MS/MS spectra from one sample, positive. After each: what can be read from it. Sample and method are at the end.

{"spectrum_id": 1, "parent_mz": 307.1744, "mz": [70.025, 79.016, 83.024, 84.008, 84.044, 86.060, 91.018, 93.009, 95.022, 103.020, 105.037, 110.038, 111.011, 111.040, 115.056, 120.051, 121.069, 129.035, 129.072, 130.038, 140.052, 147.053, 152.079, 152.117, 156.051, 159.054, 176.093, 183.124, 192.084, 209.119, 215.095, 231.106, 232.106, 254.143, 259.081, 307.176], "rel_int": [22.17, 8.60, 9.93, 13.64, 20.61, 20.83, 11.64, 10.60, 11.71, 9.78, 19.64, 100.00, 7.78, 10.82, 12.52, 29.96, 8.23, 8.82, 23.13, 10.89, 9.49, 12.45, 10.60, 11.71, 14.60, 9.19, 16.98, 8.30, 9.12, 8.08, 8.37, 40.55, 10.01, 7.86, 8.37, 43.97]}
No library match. No formula scored well. By mass alone: 86.060 C4H8NO+, 84.044 C4H6NO+, 84.008 C3H2NO2+, 83.024 C3H3N2O+. Observed at 246 s.

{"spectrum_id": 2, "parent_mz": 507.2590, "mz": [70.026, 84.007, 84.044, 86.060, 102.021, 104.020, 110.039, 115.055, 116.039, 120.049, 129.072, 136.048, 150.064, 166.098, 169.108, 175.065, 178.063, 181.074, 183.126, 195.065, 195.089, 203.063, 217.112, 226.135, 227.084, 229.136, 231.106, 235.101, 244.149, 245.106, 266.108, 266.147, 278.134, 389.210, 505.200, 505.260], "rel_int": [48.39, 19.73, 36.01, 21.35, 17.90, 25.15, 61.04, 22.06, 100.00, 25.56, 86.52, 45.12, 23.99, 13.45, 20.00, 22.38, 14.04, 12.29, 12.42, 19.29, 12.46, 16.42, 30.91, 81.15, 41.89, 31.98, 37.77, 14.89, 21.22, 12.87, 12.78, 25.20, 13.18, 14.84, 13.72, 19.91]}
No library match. No formula scored well. By mass alone: 169.108 C7H13N4O+, 115.055 C9H7+, 86.060 C4H8NO+, 84.044 C4H6NO+, 84.007 C3H2NO2+. Observed at 247 s.

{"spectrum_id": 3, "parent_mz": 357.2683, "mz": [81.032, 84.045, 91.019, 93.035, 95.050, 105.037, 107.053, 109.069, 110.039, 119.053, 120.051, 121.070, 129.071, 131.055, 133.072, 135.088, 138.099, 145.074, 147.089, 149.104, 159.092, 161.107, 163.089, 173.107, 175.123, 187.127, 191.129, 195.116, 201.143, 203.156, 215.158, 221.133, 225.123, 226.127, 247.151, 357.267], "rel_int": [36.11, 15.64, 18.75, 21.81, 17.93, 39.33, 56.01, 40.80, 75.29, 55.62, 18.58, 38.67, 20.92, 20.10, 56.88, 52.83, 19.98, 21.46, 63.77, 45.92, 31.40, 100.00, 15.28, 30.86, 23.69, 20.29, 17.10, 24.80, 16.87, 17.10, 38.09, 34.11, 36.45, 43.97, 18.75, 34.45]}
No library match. No formula scored well. By mass alone: 84.045 C4H6NO+. Observed at 255 s.

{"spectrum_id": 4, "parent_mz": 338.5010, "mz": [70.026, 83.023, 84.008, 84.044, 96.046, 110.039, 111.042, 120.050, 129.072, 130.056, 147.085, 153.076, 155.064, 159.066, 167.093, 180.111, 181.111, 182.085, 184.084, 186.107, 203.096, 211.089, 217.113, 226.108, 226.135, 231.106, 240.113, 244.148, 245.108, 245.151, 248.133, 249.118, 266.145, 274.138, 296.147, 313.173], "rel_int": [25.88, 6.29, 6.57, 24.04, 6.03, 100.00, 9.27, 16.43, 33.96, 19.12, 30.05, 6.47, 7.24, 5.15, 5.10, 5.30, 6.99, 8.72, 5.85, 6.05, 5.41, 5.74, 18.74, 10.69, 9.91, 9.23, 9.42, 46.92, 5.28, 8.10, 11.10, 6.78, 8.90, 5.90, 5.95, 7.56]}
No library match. No formula scored well. By mass alone: 84.044 C4H6NO+, 84.008 C3H2NO2+, 83.023 C3H3N2O+. Observed at 266 s.

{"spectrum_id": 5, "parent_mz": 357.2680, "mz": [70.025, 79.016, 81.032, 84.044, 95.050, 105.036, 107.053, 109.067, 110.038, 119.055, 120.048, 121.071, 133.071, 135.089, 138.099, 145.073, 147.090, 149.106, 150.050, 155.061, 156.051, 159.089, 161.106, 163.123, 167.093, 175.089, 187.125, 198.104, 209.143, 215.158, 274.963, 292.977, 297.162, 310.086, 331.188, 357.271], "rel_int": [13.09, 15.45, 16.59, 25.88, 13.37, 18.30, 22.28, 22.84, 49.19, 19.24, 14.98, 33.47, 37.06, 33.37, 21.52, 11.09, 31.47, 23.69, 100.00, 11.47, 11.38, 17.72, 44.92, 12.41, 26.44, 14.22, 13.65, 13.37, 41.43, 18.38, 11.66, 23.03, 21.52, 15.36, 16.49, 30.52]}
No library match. No formula scored well. By mass alone: 84.044 C4H6NO+. Observed at 278 s.

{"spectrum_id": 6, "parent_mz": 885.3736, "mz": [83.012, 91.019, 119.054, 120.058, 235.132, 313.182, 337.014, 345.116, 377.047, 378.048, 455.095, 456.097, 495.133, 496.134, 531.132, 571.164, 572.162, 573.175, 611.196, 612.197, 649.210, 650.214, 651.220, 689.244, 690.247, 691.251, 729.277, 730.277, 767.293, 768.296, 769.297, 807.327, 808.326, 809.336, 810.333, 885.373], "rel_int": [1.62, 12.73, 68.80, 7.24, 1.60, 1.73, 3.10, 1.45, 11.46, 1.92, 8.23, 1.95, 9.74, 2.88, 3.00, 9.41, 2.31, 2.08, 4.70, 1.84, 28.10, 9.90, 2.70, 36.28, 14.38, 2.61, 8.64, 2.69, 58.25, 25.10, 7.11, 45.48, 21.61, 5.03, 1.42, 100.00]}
Ion formula probably C42H61O20+. Another ion of the same compound would help confirm this. Estimated probability 0.69. Observed at 396 s.
Assigned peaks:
455.095 C23H19O10+
495.133 C19H27O15+
531.132 C22H27O15+
571.164 C25H31O15+
611.196 C28H35O15+
649.210 C31H37O15+
807.327 C36H55O20+
885.373 precursor

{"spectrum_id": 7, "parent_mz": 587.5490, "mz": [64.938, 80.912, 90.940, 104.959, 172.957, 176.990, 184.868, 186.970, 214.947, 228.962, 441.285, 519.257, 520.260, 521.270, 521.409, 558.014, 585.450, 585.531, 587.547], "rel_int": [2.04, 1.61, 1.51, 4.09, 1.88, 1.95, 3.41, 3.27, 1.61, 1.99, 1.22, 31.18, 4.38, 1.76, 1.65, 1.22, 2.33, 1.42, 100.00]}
Likely inorganic or metal-containing ion. A better scan would help confirm this. Estimated probability 0.77. Observed at 419 s.

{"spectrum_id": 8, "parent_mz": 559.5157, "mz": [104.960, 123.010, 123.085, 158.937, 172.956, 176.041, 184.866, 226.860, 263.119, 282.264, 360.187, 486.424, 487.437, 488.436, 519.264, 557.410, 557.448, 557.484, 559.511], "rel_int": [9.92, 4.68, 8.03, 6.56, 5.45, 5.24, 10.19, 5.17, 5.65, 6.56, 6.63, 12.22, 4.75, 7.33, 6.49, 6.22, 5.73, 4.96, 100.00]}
Likely inorganic or metal-containing ion. A better scan would help confirm this. Estimated probability 0.78. Observed at 437 s.

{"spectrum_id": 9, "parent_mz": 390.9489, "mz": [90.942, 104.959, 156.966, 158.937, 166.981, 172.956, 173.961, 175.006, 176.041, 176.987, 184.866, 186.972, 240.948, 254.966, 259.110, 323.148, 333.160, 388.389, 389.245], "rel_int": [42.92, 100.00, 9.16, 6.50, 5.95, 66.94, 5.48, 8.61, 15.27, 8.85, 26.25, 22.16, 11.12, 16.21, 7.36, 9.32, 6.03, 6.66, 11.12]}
Likely inorganic or metal-containing ion. Estimated probability 0.80. Observed at 442 s.

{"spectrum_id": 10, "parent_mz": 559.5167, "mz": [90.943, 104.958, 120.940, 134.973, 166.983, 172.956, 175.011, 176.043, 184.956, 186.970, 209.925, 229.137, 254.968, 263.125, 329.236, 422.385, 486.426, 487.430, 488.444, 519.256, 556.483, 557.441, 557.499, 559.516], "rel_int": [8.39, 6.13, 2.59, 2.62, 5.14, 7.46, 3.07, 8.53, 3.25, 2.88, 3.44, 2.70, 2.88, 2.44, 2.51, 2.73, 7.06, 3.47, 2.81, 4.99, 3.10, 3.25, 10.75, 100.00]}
Likely inorganic or metal-containing ion. A better scan would help confirm this. Estimated probability 0.78. Observed at 491 s.

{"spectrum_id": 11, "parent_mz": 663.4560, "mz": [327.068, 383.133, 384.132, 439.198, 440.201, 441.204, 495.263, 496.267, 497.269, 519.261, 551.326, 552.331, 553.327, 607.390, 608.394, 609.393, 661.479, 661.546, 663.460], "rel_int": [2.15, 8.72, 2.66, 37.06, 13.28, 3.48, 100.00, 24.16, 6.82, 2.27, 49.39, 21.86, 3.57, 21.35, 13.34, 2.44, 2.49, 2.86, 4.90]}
Ion formula probably C42H64O4P+. This spectrum alone may not be enough to confirm it. Observed at 504 s.

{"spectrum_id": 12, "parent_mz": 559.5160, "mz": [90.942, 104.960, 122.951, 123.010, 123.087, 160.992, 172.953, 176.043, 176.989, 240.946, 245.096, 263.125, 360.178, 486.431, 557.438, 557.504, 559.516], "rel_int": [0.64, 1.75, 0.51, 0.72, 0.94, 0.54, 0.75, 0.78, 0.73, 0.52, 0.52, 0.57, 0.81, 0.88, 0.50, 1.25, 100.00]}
Likely inorganic or metal-containing ion. A better scan would help confirm this. Estimated probability 0.78. Observed at 514 s.

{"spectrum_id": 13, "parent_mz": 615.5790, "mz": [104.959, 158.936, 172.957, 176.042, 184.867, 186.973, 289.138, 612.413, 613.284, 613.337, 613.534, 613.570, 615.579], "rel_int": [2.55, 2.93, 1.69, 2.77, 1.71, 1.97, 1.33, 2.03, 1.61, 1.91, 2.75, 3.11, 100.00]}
Likely inorganic or metal-containing ion. Estimated probability 0.65. Observed at 530 s.

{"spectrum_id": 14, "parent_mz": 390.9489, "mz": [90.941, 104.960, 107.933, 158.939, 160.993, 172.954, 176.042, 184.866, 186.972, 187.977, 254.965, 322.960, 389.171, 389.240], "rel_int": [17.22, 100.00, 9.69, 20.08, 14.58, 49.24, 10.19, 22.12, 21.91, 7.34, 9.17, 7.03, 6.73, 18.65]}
Likely inorganic or metal-containing ion. Estimated probability 0.80. Observed at 553 s.

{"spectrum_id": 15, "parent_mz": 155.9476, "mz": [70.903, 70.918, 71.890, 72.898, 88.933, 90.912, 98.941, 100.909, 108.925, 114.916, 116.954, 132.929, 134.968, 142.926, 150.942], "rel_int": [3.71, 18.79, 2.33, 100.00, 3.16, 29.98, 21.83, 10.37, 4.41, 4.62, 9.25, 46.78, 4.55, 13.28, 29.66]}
Likely inorganic or metal-containing ion. Estimated probability 0.80. Observed at 574 s.

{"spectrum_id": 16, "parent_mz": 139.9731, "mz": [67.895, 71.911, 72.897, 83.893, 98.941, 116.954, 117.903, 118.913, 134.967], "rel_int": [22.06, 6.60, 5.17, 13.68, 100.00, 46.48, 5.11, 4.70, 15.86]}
Likely inorganic or metal-containing ion. Estimated probability 0.80. Observed at 578 s.

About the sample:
Species: Paenibacillus
Instrument: impact HD
This injection: time: 48 h; medium: BHI; treatment: coffee extract; material: bacterial culture extract
Dataset: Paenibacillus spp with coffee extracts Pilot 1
Keywords: Paenibacillus, Coffee
